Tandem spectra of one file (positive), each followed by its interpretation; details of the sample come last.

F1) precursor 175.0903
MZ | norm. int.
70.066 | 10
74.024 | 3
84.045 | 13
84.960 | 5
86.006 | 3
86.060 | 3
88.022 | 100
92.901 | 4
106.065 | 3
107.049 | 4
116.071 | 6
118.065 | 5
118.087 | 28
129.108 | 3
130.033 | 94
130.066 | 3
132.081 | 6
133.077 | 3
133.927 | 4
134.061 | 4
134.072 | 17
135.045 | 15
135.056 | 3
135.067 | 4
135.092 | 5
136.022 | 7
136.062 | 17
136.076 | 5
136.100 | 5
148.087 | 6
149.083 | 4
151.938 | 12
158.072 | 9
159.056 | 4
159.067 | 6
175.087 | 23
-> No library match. Formula: undetermined. Mass differences fit C2H7N to 130.033. Low-mass fragments fit 84.045 C4H6NO+, 70.066 C4H8N+. Retention 4.9 min.

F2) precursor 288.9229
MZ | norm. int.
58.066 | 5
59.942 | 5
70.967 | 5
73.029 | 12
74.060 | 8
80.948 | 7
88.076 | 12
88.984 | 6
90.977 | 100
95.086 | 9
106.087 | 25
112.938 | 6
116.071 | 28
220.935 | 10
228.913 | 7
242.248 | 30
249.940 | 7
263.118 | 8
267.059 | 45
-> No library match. Formula: undetermined. Low-mass fragments fit 88.076 C4H10NO+, 74.060 C3H8NO+, 73.029 C3H5O2+, 58.066 C3H8N+. Retention 4.6 min.

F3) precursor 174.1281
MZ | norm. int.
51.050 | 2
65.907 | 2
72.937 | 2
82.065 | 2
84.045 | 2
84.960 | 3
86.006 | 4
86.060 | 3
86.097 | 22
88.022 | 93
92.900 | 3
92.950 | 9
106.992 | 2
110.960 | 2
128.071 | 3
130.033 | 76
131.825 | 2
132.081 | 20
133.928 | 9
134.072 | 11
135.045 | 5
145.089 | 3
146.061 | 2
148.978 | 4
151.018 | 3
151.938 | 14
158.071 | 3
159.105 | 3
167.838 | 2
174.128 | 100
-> Best ion formula, uncertain: C12H16N+. The call may need more than this one scan. Much of the strong signal is not assigned to this ion. Retention 4.5 min.

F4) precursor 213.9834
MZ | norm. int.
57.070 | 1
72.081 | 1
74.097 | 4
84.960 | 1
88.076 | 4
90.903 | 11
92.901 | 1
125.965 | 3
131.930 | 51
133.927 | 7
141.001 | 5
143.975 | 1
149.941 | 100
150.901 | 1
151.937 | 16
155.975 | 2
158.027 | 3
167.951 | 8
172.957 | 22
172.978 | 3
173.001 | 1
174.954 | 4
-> Reads as inorganic or metal-containing ion. Retention 4.7 min.

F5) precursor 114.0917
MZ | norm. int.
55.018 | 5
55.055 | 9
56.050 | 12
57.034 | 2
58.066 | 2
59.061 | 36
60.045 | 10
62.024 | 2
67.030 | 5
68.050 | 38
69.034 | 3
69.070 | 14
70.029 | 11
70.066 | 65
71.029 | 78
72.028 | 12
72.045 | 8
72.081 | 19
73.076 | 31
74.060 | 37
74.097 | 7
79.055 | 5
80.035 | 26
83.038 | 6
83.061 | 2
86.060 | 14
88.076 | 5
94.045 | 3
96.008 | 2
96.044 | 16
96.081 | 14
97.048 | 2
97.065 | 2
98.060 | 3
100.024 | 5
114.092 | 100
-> Peaks explained: 74.060 C3H8NO+, 72.081 C4H10N+, 70.066 C4H8N+, 68.050 C4H6N+. Likely formula C6H11NO ([M+H]+, ion C6H12NO+). Retention 4.9 min.

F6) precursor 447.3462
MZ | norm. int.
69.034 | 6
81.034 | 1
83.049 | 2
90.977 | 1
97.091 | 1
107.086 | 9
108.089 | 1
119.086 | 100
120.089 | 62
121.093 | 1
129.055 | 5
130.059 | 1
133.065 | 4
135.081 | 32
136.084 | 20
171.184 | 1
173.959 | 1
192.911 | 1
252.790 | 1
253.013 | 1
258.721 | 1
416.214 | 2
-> Best ion formula, uncertain: C28H47O4+. This scan alone may not settle the call. Retention 4.8 min.

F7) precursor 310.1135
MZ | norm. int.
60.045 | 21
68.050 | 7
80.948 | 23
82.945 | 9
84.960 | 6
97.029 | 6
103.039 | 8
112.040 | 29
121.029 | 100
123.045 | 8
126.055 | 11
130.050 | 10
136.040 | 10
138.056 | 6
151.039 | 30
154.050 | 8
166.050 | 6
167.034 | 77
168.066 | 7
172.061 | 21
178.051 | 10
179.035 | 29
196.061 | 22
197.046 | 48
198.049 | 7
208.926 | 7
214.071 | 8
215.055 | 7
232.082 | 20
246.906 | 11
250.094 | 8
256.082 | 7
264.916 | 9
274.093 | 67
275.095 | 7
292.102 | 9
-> Peaks explained: 274.093 C11H16NO7+, 167.034 C8H7O4+, 121.029 C7H5O2+. [M+H]+ of C11H19NO9; probably N-acetylneuraminate, CC(=O)NC1C(O)CC(O)(C(=O)O)OC1C(O)C(O)CO or a near isomer. Class: Organooxygen compounds. Retention 4.4 min.
Chance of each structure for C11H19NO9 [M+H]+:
- N-acetylneuraminate, CC(=O)NC1C(O)CC(O)(C(=O)O)OC1C(O)C(O)CO 0.28
- Aceneuramic acid, CC(=O)NC(C(O)CC(=O)C(=O)O)C(O)C(O)C(O)CO 0.06
- CC(=O)NC1C(O)CC(O)(C(=O)O)OC(CO)C(O)C1O 0.05
- not listed 0.61

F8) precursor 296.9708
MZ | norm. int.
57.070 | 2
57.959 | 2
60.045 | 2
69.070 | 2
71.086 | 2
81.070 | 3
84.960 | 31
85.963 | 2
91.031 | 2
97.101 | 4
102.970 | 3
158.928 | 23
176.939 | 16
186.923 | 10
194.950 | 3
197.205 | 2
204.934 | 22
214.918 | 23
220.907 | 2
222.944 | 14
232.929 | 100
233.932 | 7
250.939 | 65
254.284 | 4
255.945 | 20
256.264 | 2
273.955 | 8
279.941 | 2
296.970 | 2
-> Reads as inorganic or metal-containing ion. Retention 4.6 min.

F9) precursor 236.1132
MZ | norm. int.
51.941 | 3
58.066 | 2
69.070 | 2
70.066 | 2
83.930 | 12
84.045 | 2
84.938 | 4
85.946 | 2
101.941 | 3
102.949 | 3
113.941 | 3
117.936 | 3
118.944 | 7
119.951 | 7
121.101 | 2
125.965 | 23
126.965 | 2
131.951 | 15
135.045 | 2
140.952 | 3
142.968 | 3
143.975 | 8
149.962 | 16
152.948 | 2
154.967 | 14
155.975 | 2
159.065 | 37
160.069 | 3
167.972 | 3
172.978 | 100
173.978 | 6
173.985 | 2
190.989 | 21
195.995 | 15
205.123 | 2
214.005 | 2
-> Ion formula C9H18NO6+; adduct and structure open. Much of the strong signal is not assigned to this ion. Retention 4.5 min.

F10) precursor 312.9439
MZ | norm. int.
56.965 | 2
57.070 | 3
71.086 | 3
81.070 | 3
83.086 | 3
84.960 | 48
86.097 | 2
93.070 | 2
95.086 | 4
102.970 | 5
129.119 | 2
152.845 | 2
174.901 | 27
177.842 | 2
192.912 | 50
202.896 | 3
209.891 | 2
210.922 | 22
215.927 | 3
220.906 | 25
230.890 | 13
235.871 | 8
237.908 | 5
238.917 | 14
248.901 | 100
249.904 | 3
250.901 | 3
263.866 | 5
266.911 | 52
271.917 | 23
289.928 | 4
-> Reads as inorganic or metal-containing ion. Retention 4.8 min.

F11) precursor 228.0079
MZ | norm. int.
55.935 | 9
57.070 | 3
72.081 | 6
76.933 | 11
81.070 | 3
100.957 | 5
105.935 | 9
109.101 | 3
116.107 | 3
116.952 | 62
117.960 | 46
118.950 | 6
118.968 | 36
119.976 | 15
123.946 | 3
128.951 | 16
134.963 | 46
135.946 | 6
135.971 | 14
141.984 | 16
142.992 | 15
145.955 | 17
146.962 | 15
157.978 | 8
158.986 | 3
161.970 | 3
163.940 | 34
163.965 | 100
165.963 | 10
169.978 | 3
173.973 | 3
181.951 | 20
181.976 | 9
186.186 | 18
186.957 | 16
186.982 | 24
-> Reads as inorganic or metal-containing ion. Retention 4.9 min.

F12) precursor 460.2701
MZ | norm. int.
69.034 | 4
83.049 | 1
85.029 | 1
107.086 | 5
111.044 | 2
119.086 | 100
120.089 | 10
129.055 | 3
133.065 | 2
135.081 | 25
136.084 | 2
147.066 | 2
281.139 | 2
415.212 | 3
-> Likely formula C26H34O6 ([M+NH4]+, ion C26H38NO6+). This scan alone may not settle the call. Retention 4.8 min.

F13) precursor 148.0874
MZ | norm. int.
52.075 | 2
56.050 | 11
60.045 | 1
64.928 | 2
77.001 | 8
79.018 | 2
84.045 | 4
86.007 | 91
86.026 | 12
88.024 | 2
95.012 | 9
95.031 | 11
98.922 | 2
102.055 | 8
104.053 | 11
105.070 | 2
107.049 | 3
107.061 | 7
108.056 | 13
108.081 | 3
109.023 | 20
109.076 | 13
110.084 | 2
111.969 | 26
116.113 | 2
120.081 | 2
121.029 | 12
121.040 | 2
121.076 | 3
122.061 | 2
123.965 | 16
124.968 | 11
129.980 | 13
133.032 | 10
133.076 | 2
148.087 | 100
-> Best ion formula, uncertain: C8H10N3+. The call may need more than this one scan. Much of the strong signal is not assigned to this ion. Retention 4.8 min.

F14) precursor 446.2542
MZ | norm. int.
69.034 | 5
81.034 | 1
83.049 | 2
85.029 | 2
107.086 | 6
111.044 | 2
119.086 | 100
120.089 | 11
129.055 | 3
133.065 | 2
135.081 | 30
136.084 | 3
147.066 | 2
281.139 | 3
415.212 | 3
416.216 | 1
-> Main product ions: 135.081 C9H11O+, 119.086 C9H11+, 107.086 C8H11+, 69.034 C4H5O+. Likely formula C25H32O6 ([M+NH4]+, ion C25H36NO6+). Retention 4.8 min.
Chance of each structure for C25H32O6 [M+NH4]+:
- Cc1ccc(C2OC(C(O)CO)C3OC(c4ccc(C)c(C)c4)OC(C)C3O2)cc1C 0.13
- Cc1ccc(C2OC3COC(c4ccc(C(C)C)cc4)OC3C(C(O)CO)O2)cc1C 0.09
- Cc1ccc(C2OCC3OC(c4ccc(C(C)C)cc4)OC(C(O)CO)C3O2)cc1C 0.05
- not listed 0.73

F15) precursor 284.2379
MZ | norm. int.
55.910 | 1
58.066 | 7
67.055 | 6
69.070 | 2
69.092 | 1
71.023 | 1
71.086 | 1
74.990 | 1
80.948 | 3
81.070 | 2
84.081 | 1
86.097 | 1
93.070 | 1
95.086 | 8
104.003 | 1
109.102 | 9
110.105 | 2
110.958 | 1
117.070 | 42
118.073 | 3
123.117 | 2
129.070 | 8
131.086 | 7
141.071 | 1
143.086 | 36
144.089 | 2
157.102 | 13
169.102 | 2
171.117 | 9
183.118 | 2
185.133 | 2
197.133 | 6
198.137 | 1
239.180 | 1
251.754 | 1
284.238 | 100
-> Main product ions: 171.117 C13H15+, 157.102 C12H13+, 143.086 C11H11+, 117.070 C9H9+, 109.102 C8H13+, 95.086 C7H11+. Likely formula C20H29N ([M+H]+, ion C20H30N+). Retention 4.4 min.
Chance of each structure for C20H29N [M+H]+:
- CN(C)CCC=C1c2ccccc2CCC2CCCCC12 0.28
- not listed 0.72

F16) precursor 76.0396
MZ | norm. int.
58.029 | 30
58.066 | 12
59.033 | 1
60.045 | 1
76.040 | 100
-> Likely formula C2H5NO2 ([M+H]+, ion C2H6NO2+). Retention 4.7 min.
Chance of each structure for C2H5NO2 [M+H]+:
- Glycine, NCC(=O)O 0.45
- not listed 0.55

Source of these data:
MS platform: Q-Exactive
Run details: run type: blank
Dataset: assorted dataset
MassIVE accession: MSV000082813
